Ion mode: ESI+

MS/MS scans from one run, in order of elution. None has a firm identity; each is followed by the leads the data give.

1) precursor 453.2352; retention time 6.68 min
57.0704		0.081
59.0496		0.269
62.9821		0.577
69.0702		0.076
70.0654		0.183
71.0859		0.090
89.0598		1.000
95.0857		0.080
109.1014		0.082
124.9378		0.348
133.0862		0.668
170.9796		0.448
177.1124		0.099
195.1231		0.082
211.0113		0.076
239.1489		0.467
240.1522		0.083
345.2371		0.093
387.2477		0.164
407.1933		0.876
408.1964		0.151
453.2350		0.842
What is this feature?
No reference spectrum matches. Formula: undetermined. Precursor loses C2H6O to 407.1933. By mass alone: 133.0862 C6H13O3+, 109.1014 C8H13+, 95.0857 C7H11+, 89.0598 C4H9O2+, 71.0859 C5H11+, 70.0654 C4H8N+, 69.0702 C5H9+, 59.0496 C3H7O+, 57.0704 C4H9+.

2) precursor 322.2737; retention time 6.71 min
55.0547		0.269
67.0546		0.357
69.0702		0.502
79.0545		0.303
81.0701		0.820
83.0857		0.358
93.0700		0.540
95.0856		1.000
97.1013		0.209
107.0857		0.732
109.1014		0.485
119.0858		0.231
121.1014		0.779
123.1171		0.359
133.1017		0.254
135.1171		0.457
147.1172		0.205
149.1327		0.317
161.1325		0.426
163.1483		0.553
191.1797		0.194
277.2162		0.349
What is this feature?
Ion formula C20H36NO2+; adduct and structure open. A better scan would help confirm this.
Assigned peaks: 55.0547 C4H7+; 67.0546 C5H7+; 69.0702 C5H9+; 79.0545 C6H7+; 81.0701 C6H9+; 83.0857 C6H11+; 93.0700 C7H9+; 95.0856 C7H11+; 97.1013 C7H13+; 107.0857 C8H11+; 109.1014 C8H13+; 119.0858 C9H11+; 121.1014 C9H13+; 123.1171 C9H15+ (loss of C11H21NO2); 133.1017 C10H13+ (loss of C10H23NO2); 135.1171 C10H15+ (loss of C10H21NO2); 147.1172 C11H15+ (loss of C9H21NO2); 149.1327 C11H17+ (loss of C9H19NO2); 161.1325 C12H17+ (loss of C8H19NO2); 163.1483 C12H19+ (loss of C8H17NO2); 191.1797 C14H23+ (loss of C6H13NO2); 277.2162 C18H29O2+ (loss of C2H7N)

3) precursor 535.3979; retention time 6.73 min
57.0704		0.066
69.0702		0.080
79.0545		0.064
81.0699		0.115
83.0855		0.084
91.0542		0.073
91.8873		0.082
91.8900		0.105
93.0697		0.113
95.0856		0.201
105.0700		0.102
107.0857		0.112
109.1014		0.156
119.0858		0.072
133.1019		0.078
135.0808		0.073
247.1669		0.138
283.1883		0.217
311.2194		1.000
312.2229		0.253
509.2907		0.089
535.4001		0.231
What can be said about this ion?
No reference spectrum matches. Formula: undetermined. By mass alone: 135.0808 C9H11O+, 133.1019 C10H13+, 119.0858 C9H11+, 109.1014 C8H13+, 107.0857 C8H11+, 105.0700 C8H9+, 95.0856 C7H11+, 93.0697 C7H9+, 91.0542 C7H7+, 83.0855 C6H11+, 81.0699 C6H9+, 79.0545 C6H7+, 69.0702 C5H9+, 57.0704 C4H9+.

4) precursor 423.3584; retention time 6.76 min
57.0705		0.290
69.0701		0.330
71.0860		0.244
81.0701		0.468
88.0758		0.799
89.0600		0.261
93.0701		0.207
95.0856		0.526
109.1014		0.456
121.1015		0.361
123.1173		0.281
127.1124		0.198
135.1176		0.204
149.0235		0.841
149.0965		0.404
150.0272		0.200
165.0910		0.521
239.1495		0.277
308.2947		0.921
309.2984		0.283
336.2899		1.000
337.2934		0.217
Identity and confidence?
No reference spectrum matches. Formula: undetermined. By mass alone: 149.0965 C10H13O+, 127.1124 C8H15O+, 123.1173 C9H15+, 121.1015 C9H13+, 109.1014 C8H13+, 95.0856 C7H11+, 93.0701 C7H9+, 89.0600 C4H9O2+, 88.0758 C4H10NO+, 81.0701 C6H9+, 71.0860 C5H11+, 69.0701 C5H9+, 57.0705 C4H9+.

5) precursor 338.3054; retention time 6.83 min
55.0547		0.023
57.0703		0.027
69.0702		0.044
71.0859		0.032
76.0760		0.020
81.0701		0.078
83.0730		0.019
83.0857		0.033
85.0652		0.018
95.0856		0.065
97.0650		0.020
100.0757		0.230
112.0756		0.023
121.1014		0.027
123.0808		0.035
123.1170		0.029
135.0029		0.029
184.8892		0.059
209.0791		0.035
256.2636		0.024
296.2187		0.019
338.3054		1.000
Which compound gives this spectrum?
Ion formula probably C21H40NO2+.
Assigned peaks: 55.0547 C4H7+; 57.0703 C4H9+; 69.0702 C5H9+; 71.0859 C5H11+; 76.0760 C3H10NO+; 81.0701 C6H9+; 83.0857 C6H11+; 85.0652 C5H9O+; 95.0856 C7H11+; 97.0650 C6H9O+; 100.0757 C5H10NO+; 112.0756 C6H10NO+; 121.1014 C9H13+; 123.0808 C8H11O+; 123.1170 C9H15+; 256.2636 C16H34NO+ (loss of C5H6O); 338.3054 C21H40NO2+ precursor

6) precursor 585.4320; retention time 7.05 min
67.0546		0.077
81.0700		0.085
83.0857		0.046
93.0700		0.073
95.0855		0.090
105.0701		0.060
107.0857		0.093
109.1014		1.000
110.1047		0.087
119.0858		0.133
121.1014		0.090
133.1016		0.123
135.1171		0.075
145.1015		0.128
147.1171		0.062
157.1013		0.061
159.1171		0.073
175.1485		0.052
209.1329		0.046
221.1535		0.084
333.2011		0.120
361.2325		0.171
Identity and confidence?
[M+H]+ of C40H56O3; a weak lead is Antheraxanthin, CC(C=CC=C(C)C=CC1=C(C)CC(O)CC1(C)C)=CC=CC=C(C)C=CC=C(C)C=CC12OC1(C)CC(O)CC2(C)C or something close to it.
Assigned peaks: 67.0546 C5H7+; 81.0700 C6H9+; 83.0857 C6H11+; 93.0700 C7H9+; 95.0855 C7H11+; 105.0701 C8H9+; 107.0857 C8H11+; 109.1014 C8H13+; 119.0858 C9H11+; 121.1014 C9H13+; 133.1016 C10H13+; 135.1171 C10H15+; 145.1015 C11H13+; 147.1171 C11H15+; 157.1013 C12H13+; 159.1171 C12H15+; 175.1485 C13H19+; 209.1329 C16H17+; 221.1535 C14H21O2+
Ranked candidates for C40H56O3 [M+H]+: capsanthin, CC(C=CC=C(C)C=CC(=O)C1(C)CC(O)CC1(C)C)=CC=CC=C(C)C=CC=C(C)C=CC1=C(C)CC(O)CC1(C)C 30%; Antheraxanthin, CC(C=CC=C(C)C=CC1=C(C)CC(O)CC1(C)C)=CC=CC=C(C)C=CC=C(C)C=CC12OC1(C)CC(O)CC2(C)C 26%; CC(=O)CCCC(C)(C)C(=O)C=CC(C)=CC=CC(C)=CC=CC=C(C)C=CC=C(C)C=CC12OC1(C)CCCC2(C)C 6%; not listed 38%

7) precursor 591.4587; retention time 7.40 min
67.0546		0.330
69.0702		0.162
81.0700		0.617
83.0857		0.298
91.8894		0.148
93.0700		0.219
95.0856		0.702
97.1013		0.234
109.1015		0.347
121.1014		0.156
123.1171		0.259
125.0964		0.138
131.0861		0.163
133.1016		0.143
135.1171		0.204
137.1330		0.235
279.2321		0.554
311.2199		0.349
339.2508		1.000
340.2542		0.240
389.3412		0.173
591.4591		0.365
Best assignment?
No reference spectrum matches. Formula: undetermined. By mass alone: 137.1330 C10H17+, 135.1171 C10H15+, 133.1016 C10H13+, 131.0861 C10H11+, 125.0964 C8H13O+, 123.1171 C9H15+, 121.1014 C9H13+, 109.1015 C8H13+, 97.1013 C7H13+, 95.0856 C7H11+, 93.0700 C7H9+, 83.0857 C6H11+, 81.0700 C6H9+, 69.0702 C5H9+, 67.0546 C5H7+.

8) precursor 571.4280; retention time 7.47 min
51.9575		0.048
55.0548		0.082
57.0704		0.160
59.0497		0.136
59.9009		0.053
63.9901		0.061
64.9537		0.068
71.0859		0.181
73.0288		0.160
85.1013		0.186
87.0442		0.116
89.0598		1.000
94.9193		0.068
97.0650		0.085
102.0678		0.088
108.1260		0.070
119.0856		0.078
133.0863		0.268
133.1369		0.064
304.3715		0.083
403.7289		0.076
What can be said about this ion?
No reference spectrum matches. Formula: undetermined. By mass alone: 133.0863 C6H13O3+, 119.0856 C9H11+, 97.0650 C6H9O+, 89.0598 C4H9O2+, 87.0442 C4H7O2+, 85.1013 C6H13+, 73.0288 C3H5O2+, 71.0859 C5H11+, 59.0497 C3H7O+, 57.0704 C4H9+, 55.0548 C4H7+.

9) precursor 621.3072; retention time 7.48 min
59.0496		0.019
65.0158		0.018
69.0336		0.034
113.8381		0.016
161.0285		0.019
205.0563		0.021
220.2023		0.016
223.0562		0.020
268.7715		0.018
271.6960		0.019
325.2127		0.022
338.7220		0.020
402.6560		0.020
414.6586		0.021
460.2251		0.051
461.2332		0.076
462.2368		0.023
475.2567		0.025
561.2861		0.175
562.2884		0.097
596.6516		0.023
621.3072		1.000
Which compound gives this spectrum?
Ion formula probably C37H41N4O5+.
Assigned peaks: 59.0496 C3H7O+; 69.0336 C4H5O+; 205.0563 C5H9N4O5+; 220.2023 C10H26N3O2+; 325.2127 C17H29N2O4+; 561.2861 C35H37N4O3+ (loss of C2H4O2); 621.3072 C37H41N4O5+ precursor
Ranked candidates: C=Cc1c(C)c2cc3nc(c4c5[nH]c(cc6nc(cc1[nH]2)C(C)=C6CC)c(C)c5C(=C)C4(O)C(=O)OC)C(CCC(=O)OCC)C3 as [M+H]+ 30%; C=Cc1c(C)c2cc3nc(c(CC(=O)OC)c4nc(cc5[nH]c(cc1[nH]2)c(C)c5CC)C(C)=C4C(=O)OC)C(CCC(=O)OC)C3C as [M+H-H2O]+ 4%; not listed 66%

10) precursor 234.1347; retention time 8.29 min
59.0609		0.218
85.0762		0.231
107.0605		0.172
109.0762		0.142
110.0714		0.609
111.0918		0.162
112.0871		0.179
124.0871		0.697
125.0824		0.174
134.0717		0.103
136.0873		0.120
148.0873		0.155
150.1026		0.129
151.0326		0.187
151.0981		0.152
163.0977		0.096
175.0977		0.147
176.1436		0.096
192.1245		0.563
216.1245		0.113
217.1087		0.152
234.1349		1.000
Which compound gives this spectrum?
Ion formula probably C11H16N5O+. A better scan would help confirm this.
Assigned peaks: 59.0609 C2H7N2+ (loss of C9H9N3O); 85.0762 C4H9N2+ (loss of C7H7N3O); 107.0605 C6H7N2+ (loss of C5H9N3O); 109.0762 C6H9N2+ (loss of C5H7N3O); 110.0714 C5H8N3+ (loss of C6H8N2O); 111.0918 C6H11N2+ (loss of C5H5N3O); 112.0871 C5H10N3+ (loss of C6H6N2O); 124.0871 C6H10N3+ (loss of C5H6N2O); 125.0824 C5H9N4+ (loss of C6H7NO); 134.0717 C7H8N3+ (loss of C4H8N2O); 136.0873 C7H10N3+ (loss of C4H6N2O); 148.0873 C8H10N3+ (loss of C3H6N2O); 150.1026 C8H12N3+ (loss of C3H4N2O); 151.0981 C7H11N4+ (loss of C4H5NO); 163.0977 C8H11N4+ (loss of C3H5NO); 175.0977 C9H11N4+ (loss of C2H5NO); 192.1245 C9H14N5+ (loss of C2H2O); 216.1245 C11H14N5+ (loss of H2O); 217.1087 C11H13N4O+ (loss of NH3); 234.1349 C11H16N5O+ precursor

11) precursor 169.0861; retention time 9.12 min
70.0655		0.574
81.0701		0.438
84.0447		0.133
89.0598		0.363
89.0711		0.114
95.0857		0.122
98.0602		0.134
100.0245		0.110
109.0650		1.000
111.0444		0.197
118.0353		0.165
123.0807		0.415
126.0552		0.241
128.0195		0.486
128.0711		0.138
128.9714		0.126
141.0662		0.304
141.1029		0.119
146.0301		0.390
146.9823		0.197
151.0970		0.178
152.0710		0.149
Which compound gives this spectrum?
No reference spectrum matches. Formula: undetermined. Precursor loses CH2O2 to 123.0807, C2H4O2 to 109.0650, C2H2O3 to 95.0857. By mass alone: 141.0662 C6H9N2O2+, 128.0711 C6H10NO2+, 126.0552 C6H8NO2+, 123.0807 C8H11O+, 111.0444 C6H7O2+, 109.0650 C7H9O+, 98.0602 C5H8NO+, 95.0857 C7H11+, 89.0711 C3H9N2O+, 89.0598 C4H9O2+, 81.0701 C6H9+.

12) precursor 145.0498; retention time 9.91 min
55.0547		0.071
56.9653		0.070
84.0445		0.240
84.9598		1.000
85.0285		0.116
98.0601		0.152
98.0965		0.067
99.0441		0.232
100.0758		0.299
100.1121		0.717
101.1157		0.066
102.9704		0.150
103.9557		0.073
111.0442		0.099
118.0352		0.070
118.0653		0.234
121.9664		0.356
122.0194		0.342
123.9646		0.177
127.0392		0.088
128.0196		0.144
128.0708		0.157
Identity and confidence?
Ion formula C6H9O4+; adduct and structure open. Much of the strong signal is not assigned to this ion.

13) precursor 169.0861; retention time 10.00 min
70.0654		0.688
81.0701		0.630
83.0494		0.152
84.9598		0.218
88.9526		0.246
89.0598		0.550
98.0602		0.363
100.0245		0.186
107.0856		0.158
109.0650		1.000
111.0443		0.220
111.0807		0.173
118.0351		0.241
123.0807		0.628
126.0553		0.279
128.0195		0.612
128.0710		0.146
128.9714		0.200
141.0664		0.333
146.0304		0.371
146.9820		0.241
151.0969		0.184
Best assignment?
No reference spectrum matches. Formula: undetermined. Precursor loses CH2O2 to 123.0807, C2H4O2 to 109.0650. By mass alone: 141.0664 C6H9N2O2+, 128.0710 C6H10NO2+, 126.0553 C6H8NO2+, 123.0807 C8H11O+, 111.0807 C7H11O+, 111.0443 C6H7O2+, 109.0650 C7H9O+, 107.0856 C8H11+, 98.0602 C5H8NO+, 89.0598 C4H9O2+, 83.0494 C5H7O+, 81.0701 C6H9+.
